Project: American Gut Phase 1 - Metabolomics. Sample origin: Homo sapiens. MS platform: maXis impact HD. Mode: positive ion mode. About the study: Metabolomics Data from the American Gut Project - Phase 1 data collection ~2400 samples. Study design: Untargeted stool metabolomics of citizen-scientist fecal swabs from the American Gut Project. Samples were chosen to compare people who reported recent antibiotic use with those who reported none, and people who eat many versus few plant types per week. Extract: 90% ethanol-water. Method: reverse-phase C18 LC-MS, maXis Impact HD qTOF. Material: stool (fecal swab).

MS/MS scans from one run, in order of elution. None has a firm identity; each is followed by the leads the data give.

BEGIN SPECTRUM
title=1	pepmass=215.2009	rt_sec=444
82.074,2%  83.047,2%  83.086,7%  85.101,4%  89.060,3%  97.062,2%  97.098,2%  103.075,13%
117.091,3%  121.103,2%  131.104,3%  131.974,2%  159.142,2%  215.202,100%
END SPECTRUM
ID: Candidate ion formulas, none certain: C13H27O2+ (43% of fragment height). If right, neutral C13H26O2, [M+H]+. If C13H27O2+: assigned ions: 117.091 C6H13O2+, 103.075 C5H11O2+, 85.101 C6H13+, 83.086 C6H11+.

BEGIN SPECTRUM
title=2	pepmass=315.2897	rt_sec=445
83.085,11%(C6H11+)  95.085,22%(C7H11+)  97.064,14%(C6H9O+)  97.101,25%(C7H13+)  107.086,12%(C8H11+)  109.101,11%(C8H13+)  121.101,14%(C9H13+)  135.115,20%
149.133,16%(C11H17+)  163.147,18%(C12H19+)  247.241,55%(C18H31+)  265.252,100%(C18H33O+)  297.279,90%(C19H37O2+)  298.283,25%
END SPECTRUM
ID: Tentatively methyl 11-hydroxyoctadecanoate, CCCCCCCC(O)CCCCCCCCCC(=O)OC or a related isomer (C19H38O3, [M+H]+).
Ranked candidates for C19H38O3 [M+H]+: methyl 10-hydroxyoctadecanoate, CCCCCCCCC(O)CCCCCCCCC(=O)OC, p=0.15; methyl 11-hydroxyoctadecanoate, CCCCCCCC(O)CCCCCCCCCC(=O)OC, p=0.11; Methyl 12-hydroxyoctadecanoate, CCCCCCC(O)CCCCCCCCCCC(=O)OC, p=0.09; methyl 13-hydroxyoctadecanoate, CCCCCC(O)CCCCCCCCCCCC(=O)OC, p=0.09; methyl (9R)-9-hydroxyoctadecanoate, CCCCCCCCCC(O)CCCCCCCC(=O)OC, p=0.09; none of these, p=0.47

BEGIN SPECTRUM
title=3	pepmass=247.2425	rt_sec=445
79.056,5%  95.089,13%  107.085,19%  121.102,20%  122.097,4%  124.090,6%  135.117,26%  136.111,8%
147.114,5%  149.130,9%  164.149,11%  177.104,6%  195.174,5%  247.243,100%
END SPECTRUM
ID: Tentative composition C18H31+.

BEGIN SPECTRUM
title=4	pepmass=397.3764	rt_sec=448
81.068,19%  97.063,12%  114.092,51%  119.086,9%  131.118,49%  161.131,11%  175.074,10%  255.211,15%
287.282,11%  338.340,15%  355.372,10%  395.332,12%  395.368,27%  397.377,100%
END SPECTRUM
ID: Fragments with one fitting formula: 131.118 C6H15N2O+.

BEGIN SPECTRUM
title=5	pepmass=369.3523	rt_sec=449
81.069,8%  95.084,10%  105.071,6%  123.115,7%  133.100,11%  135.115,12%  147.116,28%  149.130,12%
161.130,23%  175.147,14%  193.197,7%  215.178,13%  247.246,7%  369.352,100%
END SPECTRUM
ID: Tentatively Cholesterol, CC(C)CCCC(C)C1CCC2C3CC=C4CC(O)CCC4(C)C3CCC12C or a related isomer (C27H46O, [M+H-H2O]+).

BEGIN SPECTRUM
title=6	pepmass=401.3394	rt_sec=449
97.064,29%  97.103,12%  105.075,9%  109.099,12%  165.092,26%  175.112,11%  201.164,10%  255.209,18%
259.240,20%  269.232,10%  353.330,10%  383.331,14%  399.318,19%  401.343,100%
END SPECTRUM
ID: Tentative composition C27H45O2+. A better scan would help confirm this.

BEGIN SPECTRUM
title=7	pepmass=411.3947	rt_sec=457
86.094,7%  123.119,4%  128.105,23%  129.109,5%  138.987,5%  145.134,69%(C7H17N2O+)  146.137,6%  149.135,8%
201.174,4%  269.197,4%  352.358,4%(C23H46NO+)  393.371,4%  394.371,6%  411.394,100%(C25H51N2O2+ (precursor))
END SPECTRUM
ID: C25H51N2O2+; most likely C25H50N2O2 as [M+H]+. No structure assigned.
Ranked candidates for C25H50N2O2 [M+H]+: CCCCCCCCCCCCCCCCCC(=O)NCCCCCNC(C)=O (in silico), p=0.15; N-(3-morpholin-2-ylpropyl)octadecanamide, CCCCCCCCCCCCCCCCCC(=O)NCCCC1CNCCO1, p=0.05; N-[(5S)-6-amino-5-methyl-6-oxohexyl]octadecanamide, CCCCCCCCCCCCCCCCCC(=O)NCCCCC(C)C(N)=O, p=0.05; none of these, p=0.75

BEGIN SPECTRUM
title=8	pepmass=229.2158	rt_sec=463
83.049,5%(C5H7O+)  83.085,6%(C6H11+)  95.084,7%  117.092,4%(C6H13O2+)  201.184,100%(C12H25O2+)  202.187,14%  219.197,21%  220.199,7%
229.215,36%(C14H29O2+ (precursor))
END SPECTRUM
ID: Tentatively Ethyl dodecanoate, CCCCCCCCCCCC(=O)OCC or a related isomer (C14H28O2, [M+H]+). A better scan would help confirm this.
Ranked candidates for C14H28O2 [M+H]+: Ethyl dodecanoate, CCCCCCCCCCCC(=O)OCC, p=0.29; none of these, p=0.71

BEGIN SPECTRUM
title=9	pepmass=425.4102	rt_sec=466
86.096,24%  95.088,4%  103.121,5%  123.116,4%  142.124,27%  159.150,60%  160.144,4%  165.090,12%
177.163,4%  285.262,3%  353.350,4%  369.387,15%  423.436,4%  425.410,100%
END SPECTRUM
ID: Fragments with one fitting formula: 160.144 C7H18N3O+, 159.150 C8H19N2O+, 123.116 C9H15+.

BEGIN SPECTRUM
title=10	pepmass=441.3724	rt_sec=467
95.084,9%  109.100,15%(C8H13+)  123.116,12%(C9H15+)  133.102,12%  149.132,13%(C11H17+)  163.147,20%  165.091,12%(C10H13O2+)  175.148,19%(C13H19+)
177.164,16%(C13H21+)  191.179,11%(C14H23+)  193.159,9%(C13H21O+)  423.361,25%(C30H47O+)  424.365,14%  441.373,100%(C30H49O2+ (precursor))
END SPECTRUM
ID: C30H49O2+; most likely C30H48O2 as [M+H]+. No structure assigned.

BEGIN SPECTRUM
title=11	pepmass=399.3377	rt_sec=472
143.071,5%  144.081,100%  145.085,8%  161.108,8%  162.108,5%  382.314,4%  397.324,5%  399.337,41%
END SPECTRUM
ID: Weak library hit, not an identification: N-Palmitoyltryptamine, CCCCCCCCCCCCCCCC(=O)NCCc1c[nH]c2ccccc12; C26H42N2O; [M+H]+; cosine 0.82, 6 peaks. Candidate ion formulas, none certain: C26H43N2O+ (34% of fragment height). If right, neutral C26H42N2O, [M+H]+. If C26H43N2O+: fragment formulas: 161.108 C10H13N2+, 144.081 C10H10N+.

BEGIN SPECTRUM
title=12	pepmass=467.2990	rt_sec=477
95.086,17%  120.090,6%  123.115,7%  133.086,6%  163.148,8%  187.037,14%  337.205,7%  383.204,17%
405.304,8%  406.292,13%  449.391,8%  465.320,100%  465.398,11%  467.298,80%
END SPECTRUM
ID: Fragments with one fitting formula: 163.148 C12H19+, 95.086 C7H11+.

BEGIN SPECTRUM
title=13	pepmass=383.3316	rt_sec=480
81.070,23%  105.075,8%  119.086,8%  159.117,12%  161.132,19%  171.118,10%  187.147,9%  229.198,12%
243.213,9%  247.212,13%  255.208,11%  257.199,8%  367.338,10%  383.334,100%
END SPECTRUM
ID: Fragments with one fitting formula: 161.132 C12H17+, 159.117 C12H15+, 119.086 C9H11+, 81.070 C6H9+.

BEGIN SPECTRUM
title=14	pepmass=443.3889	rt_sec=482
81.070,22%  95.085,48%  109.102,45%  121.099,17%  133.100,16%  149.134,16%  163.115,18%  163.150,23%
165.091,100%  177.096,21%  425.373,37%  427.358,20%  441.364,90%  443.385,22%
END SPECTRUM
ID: Ion formula C30H51O2+; adduct and structure open.

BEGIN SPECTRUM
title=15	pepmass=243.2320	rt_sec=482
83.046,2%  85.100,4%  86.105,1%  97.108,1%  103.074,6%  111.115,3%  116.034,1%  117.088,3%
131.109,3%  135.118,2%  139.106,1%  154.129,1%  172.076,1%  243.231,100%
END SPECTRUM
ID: C15H31O2+; most likely C15H30O2 as [M+H]+. No structure assigned.

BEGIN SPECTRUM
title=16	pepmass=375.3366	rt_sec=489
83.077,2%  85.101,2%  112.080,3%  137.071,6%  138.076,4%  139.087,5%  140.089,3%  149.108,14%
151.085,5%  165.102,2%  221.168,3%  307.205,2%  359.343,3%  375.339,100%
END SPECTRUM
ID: Fragments with one fitting formula: 139.087 C7H11N2O+, 137.071 C7H9N2O+, 85.101 C6H13+.

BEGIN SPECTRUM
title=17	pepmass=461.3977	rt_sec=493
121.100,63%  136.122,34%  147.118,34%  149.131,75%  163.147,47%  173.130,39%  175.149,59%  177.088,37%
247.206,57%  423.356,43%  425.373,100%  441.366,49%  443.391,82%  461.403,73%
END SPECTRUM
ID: Ion formula C30H53O3+; adduct and structure open. A better scan would help confirm this.

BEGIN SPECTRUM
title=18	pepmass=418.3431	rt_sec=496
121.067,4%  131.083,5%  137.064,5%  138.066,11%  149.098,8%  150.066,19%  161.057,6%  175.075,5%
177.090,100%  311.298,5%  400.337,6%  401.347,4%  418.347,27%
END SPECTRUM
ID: Candidate ion formulas, none certain: C25H44N3O2+ (41% of fragment height).

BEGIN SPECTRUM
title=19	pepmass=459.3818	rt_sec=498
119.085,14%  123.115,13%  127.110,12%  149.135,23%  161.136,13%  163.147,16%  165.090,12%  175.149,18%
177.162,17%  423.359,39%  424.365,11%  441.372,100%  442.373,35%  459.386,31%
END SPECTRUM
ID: Ion formula C30H51O3+; adduct and structure open. A better scan would help confirm this.

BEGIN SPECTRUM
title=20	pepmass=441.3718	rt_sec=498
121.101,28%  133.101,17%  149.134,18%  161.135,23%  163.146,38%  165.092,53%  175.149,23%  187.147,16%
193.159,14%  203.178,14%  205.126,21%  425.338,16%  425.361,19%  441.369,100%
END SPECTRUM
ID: Fragments with one fitting formula: 121.101 C9H13+.

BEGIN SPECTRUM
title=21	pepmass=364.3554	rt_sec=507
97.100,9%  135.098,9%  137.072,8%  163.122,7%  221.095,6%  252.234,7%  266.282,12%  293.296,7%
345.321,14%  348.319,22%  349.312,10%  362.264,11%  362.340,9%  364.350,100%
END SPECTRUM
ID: No annotation.

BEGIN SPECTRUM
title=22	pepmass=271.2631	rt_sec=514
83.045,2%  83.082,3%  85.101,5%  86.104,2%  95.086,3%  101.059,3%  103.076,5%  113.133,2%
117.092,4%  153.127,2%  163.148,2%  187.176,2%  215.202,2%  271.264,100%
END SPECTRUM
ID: Ion formula C17H35O2+; adduct and structure open.

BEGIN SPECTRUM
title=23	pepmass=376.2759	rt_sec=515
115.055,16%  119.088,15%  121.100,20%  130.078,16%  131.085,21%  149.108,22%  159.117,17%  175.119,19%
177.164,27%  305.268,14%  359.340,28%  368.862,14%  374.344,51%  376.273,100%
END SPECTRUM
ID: Fragments with one fitting formula: 159.117 C12H15+.

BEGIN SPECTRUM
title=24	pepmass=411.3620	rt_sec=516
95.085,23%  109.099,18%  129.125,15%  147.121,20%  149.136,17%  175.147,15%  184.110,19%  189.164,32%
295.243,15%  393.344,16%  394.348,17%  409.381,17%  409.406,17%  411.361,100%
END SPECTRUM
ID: Tentative composition C29H47O+. Some main peaks are unassigned, so the spectrum may be mixed.

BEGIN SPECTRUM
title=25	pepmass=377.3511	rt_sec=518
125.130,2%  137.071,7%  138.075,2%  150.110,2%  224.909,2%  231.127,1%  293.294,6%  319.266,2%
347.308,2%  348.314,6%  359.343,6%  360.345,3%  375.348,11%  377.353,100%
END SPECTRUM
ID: Fragments with one fitting formula: 137.071 C7H9N2O+.

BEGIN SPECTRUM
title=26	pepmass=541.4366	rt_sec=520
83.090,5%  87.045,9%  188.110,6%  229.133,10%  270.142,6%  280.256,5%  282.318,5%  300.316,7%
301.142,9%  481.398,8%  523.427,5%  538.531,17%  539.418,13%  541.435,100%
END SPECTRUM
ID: Precursor loses H2O to 523.427.

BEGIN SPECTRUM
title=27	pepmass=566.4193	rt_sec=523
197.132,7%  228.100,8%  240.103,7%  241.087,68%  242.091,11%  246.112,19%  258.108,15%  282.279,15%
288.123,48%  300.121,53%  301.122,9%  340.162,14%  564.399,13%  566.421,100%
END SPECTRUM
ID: No annotation.

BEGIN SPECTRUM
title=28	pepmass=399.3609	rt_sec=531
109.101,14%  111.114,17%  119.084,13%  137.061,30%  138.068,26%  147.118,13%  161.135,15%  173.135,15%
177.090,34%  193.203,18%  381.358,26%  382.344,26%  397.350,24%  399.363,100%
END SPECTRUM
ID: Ion formula C28H47O+; adduct and structure open. A better scan would help confirm this. Some main peaks are unassigned, so the spectrum may be mixed.

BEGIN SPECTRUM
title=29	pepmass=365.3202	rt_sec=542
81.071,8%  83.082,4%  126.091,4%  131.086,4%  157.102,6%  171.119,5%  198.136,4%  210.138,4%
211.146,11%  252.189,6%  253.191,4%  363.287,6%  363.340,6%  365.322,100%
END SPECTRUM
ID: Tentative composition C27H41+. A better scan would help confirm this.
